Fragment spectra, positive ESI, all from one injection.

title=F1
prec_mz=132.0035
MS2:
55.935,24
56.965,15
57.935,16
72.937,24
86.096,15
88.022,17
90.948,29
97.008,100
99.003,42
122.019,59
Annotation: Likely inorganic or metal-containing ion. A better scan would help confirm this. RT = 8.9 min

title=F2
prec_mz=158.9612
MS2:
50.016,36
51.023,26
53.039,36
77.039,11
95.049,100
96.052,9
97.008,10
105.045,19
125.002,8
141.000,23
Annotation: Unassigned. RT = 8.9 min

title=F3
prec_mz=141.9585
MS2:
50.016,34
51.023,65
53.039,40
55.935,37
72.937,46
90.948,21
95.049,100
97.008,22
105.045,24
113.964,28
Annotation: Probably not a sample metabolite as such: iron adduct ion, FeC3H4NO2+. RT = 8.9 min

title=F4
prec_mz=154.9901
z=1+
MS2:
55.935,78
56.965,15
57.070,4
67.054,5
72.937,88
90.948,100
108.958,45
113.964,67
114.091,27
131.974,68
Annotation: Likely inorganic or metal-containing ion. RT = 8.9 min

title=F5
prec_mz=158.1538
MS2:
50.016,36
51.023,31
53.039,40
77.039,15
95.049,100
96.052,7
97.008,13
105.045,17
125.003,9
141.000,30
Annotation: Ion formula probably C9H20NO+. This spectrum alone may not be enough to confirm it. Some main peaks are unassigned, so the spectrum may be mixed. RT = 8.9 min

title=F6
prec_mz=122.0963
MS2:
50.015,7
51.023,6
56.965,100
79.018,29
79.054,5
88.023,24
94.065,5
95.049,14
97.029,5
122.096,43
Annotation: The ion is C8H12N+. A better scan would help confirm this. Some main peaks are unassigned, so the spectrum may be mixed. RT = 8.9 min

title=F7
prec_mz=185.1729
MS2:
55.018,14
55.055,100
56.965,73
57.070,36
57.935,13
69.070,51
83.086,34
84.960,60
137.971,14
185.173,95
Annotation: Ion formula probably C11H22NO+. The selected precursor is its M+1 isotope peak. RT = 8.9 min

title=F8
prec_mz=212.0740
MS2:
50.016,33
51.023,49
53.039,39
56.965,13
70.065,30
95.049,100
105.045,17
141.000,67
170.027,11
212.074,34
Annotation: Ion formula probably C10H14NO2S+. RT = 8.9 min.
Peak formulas, by exact mass: m/z 50.016 C4H2+•; m/z 51.023 C4H3+ loss of C6H11NO2S; m/z 53.039 C4H5+ loss of C6H9NO2S; m/z 70.065 C4H8N+ loss of C6H6O2S; m/z 95.049 C6H7O+ loss of C4H7NOS; m/z 141.000 C6H5O2S+ loss of C4H9N; m/z 170.027 C7H8NO2S+ loss of C3H6; m/z 212.074 precursor
Chance of each structure for C10H13NO2S [M+H]+: 1-(benzenesulfonyl)pyrrolidine, O=S(=O)(c1ccccc1)N1CCCC1 44%; not listed 56%

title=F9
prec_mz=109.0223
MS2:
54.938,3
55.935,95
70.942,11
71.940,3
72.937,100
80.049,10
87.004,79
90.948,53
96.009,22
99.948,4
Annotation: Likely inorganic or metal-containing ion. RT = 8.9 min

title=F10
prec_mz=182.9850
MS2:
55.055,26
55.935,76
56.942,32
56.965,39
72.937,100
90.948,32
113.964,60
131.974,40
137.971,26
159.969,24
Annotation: Likely inorganic or metal-containing ion. RT = 8.9 min

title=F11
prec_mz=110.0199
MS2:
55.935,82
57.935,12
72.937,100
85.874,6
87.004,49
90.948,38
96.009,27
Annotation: Likely inorganic or metal-containing ion. RT = 8.9 min

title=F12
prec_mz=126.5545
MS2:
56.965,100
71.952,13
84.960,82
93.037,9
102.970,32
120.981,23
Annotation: Likely inorganic or metal-containing ion. RT = 9.0 min

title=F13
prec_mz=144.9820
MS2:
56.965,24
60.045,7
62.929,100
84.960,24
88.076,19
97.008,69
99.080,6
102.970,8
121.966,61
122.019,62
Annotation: Likely inorganic or metal-containing ion. A better scan would help confirm this. RT = 9.0 min

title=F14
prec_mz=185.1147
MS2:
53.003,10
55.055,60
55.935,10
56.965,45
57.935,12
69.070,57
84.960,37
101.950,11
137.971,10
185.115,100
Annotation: No confident match or formula. RT = 9.0 min

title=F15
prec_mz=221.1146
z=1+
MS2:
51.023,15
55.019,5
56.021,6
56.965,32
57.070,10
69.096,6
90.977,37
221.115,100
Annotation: Small ions: 57.070 C4H9+, 55.019 C3H3O+, 51.023 C4H3+. RT = 9.0 min

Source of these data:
Source: Homo sapiens
Acquired on: Q Exactive
Run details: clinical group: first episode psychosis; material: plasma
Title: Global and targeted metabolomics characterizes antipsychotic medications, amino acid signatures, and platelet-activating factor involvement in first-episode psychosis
